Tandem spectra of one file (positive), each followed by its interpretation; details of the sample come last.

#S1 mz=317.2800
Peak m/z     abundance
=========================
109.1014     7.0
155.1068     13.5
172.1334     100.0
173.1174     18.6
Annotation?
Formula candidates: C17H37N2O3+ (100% of fragment height). Top candidate: [M+H]+ of C17H36N2O3. Assuming C17H37N2O3+: peaks explained: 173.1174 C9H17O3+, 172.1334 C9H18NO2+, 155.1068 C9H15O2+, 109.1014 C8H13+. RT 8.1 min.

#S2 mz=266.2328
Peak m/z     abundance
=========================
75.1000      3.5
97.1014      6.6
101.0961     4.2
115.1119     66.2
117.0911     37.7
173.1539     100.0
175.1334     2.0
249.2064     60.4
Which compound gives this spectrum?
[M+NH4]+ of C13H28O4, probably Tri(propylene glycol) butyl ether, CCCCOCC(C)OCC(C)OCC(C)O. RT 8.2 min.
Ranked candidates for C13H28O4 [M+NH4]+: Tri(propylene glycol) butyl ether, CCCCOCC(C)OCC(C)OCC(C)O, p=0.71 | 3-[3-(3-butoxypropoxy)propoxy]propan-1-ol, CCCCOCCCOCCCOCCCO, p=0.08 | other, p=0.21
Peak assignments: m/z 249.2064 C13H29O4+ | m/z 173.1539 C10H21O2+ | m/z 117.0911 C6H13O2+ | m/z 115.1119 C7H15O+ | m/z 101.0961 C6H13O+ | m/z 97.1014 C7H13+

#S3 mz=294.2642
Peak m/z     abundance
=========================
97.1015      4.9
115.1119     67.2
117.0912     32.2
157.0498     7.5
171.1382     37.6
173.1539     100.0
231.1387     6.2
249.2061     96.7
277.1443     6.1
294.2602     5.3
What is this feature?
Ion C15H36NO4+, likely [M+NH4]+ of C15H32O4; structure open. RT 8.2 min.
Ranked candidates for C15H32O4 [M+NH4]+: 1-[2-[2-(2-ethoxypropoxy)propoxy]propoxy]butane, CCCCOCC(C)OCC(C)OCC(C)OCC, p=0.11 | other, p=0.89
Peak assignments: m/z 249.2061 C13H29O4+ | m/z 117.0912 C6H13O2+ | m/z 115.1119 C7H15O+ | m/z 97.1015 C7H13+

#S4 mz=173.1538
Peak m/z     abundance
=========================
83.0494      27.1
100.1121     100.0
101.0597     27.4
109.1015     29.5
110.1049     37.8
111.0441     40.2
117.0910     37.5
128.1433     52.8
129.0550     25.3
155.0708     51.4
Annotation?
Mass differences fit C4H8 to 117.0910. Small ions: 128.1433 C8H18N+, 100.1121 C6H14N+. RT 8.2 min.

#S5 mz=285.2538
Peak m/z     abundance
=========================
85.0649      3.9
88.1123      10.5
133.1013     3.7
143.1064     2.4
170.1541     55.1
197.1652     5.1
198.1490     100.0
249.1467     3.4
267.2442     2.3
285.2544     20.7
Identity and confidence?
[M+H]+ of C16H32N2O2; best candidate, uncertain: N,N'-dipentylhexanediamide, CCCCCNC(=O)CCCCC(=O)NCCCCC. Likely class: Fatty Acyls. RT 8.2 min.
Ranked candidates for C16H32N2O2 [M+H]+: N,N'-dipentylhexanediamide, CCCCCNC(=O)CCCCC(=O)NCCCCC, p=0.59 | N,N'-bis(3-methylbutyl)hexanediamide, CC(C)CCNC(=O)CCCCC(=O)NCCC(C)C, p=0.06 | other, p=0.35
Peak assignments: m/z 285.2544 C16H33N2O2+ (precursor) | m/z 198.1490 C11H20NO2+ | m/z 197.1652 C11H21N2O+ | m/z 170.1541 C10H20NO+ | m/z 88.1123 C5H14N+

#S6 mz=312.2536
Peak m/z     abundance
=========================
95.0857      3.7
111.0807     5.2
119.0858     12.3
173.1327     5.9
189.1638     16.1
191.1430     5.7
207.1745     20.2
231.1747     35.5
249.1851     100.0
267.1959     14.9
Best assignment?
Ion C18H34NO3+, likely [M+NH4]+ of C18H30O3; structure open. RT 8.3 min.
Peak assignments: m/z 267.1959 C16H27O3+ | m/z 249.1851 C16H25O2+ | m/z 231.1747 C16H23O+ | m/z 207.1745 C14H23O+ | m/z 119.0858 C9H11+ | m/z 111.0807 C7H11O+

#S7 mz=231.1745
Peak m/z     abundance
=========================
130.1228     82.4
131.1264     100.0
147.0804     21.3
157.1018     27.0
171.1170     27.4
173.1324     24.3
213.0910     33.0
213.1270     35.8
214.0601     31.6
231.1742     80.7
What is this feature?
Ion formula C16H23O+; adduct and structure open. RT 8.3 min.

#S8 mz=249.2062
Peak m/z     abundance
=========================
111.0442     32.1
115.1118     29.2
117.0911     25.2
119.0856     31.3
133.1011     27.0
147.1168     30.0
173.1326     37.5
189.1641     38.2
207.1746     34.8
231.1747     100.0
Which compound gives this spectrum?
Best ion formula, uncertain: C13H29O4+. This scan alone may not settle the call. RT 8.3 min.

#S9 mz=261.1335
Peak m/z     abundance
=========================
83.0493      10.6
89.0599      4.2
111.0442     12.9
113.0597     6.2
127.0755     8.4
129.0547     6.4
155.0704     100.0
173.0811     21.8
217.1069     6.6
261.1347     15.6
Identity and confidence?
Likely magnesium adduct ion: MgC12H19N3O2+. RT 8.5 min.

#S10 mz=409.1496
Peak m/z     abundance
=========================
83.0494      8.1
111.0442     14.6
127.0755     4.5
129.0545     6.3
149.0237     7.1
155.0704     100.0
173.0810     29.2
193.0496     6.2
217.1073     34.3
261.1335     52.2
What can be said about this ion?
Ion C20H25O9+, likely [M+H]+ of C20H24O9; structure open. Likely class: Carboxylic acids and derivatives. RT 8.5 min.
Ranked candidates for C20H24O9 [M+H]+: O=C1CCCCC(=O)OCCOC(=O)c2ccccc2C(=O)OCCOCCO1, p=0.47 | O=C1CCCCC(=O)OCCOC(=O)c2cccc(c2)C(=O)OCCOCCO1, p=0.05 | other, p=0.48
Peak assignments: m/z 261.1335 C12H21O6+ | m/z 217.1073 C10H17O5+ | m/z 193.0496 C10H9O4+ | m/z 173.0810 C8H13O4+ | m/z 155.0704 C8H11O3+ | m/z 149.0237 C8H5O3+ | m/z 129.0545 C6H9O3+ | m/z 127.0755 C7H11O2+ | m/z 111.0442 C6H7O2+ | m/z 83.0494 C5H7O+

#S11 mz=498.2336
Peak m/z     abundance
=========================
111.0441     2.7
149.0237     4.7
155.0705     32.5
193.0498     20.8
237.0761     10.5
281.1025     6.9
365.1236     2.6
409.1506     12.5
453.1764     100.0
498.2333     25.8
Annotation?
Best ion formula, uncertain: C24H36NO10+. This scan alone may not settle the call. RT 8.5 min.
Peak assignments: m/z 498.2333 C24H36NO10+ (precursor) | m/z 453.1764 C22H29O10+ | m/z 409.1506 C20H25O9+ | m/z 281.1025 C14H17O6+ | m/z 237.0761 C12H13O5+ | m/z 193.0498 C10H9O4+ | m/z 155.0705 C8H11O3+ | m/z 149.0237 C8H5O3+

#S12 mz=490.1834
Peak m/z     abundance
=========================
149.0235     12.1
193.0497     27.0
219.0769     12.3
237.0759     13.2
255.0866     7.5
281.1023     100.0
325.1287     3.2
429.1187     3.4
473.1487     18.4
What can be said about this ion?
Formula candidates: C23H28N3O9+ (89% of fragment height). RT 8.5 min.

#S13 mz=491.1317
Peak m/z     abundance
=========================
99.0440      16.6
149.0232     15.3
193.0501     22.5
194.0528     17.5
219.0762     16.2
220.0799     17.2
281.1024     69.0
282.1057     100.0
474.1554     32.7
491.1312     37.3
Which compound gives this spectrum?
Best ion formula, uncertain: C22H28KO10+. Another ion of the same compound would help confirm this. RT 8.5 min.

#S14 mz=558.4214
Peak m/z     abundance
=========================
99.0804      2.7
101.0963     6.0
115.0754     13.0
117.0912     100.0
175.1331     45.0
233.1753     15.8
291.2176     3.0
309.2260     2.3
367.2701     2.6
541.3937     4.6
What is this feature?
[M+NH4]+ of C27H56O10; best candidate, uncertain: PPG (9), CC(O)COC(C)COC(C)COC(C)COC(C)COC(C)COC(C)COC(C)COC(C)CO. Likely class: Organooxygen compounds. RT 8.5 min.
Ranked candidates for C27H56O10 [M+NH4]+: PPG (9), CC(O)COC(C)COC(C)COC(C)COC(C)COC(C)COC(C)COC(C)COC(C)CO, p=0.67 | other, p=0.33
Peak assignments: m/z 541.3937 C27H57O10+ | m/z 233.1753 C12H25O4+ | m/z 175.1331 C9H19O3+ | m/z 117.0912 C6H13O2+ | m/z 115.0754 C6H11O2+ | m/z 101.0963 C6H13O+

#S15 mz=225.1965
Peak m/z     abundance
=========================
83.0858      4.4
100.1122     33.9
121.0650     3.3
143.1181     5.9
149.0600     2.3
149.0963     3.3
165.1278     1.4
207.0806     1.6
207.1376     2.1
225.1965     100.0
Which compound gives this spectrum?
[M+H]+ of C13H24N2O; best candidate, uncertain: Dicyclohexylurea, O=C(NC1CCCCC1)NC1CCCCC1. RT 8.6 min.
Ranked candidates for C13H24N2O [M+H]+: Dicyclohexylurea, O=C(NC1CCCCC1)NC1CCCCC1, p=0.69 | other, p=0.31
Peak assignments: m/z 225.1965 C13H25N2O+ (precursor) | m/z 165.1278 C11H17O+ | m/z 143.1181 C7H15N2O+ | m/z 121.0650 C8H9O+ | m/z 100.1122 C6H14N+ | m/z 83.0858 C6H11+

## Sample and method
Source given for the study: environmental samples
Instrument: Q Exactive
Material: reef water dissolved organic matter
Setting: coral reef
Project: Moorea2021 Diel PearlJam Recharge
Repository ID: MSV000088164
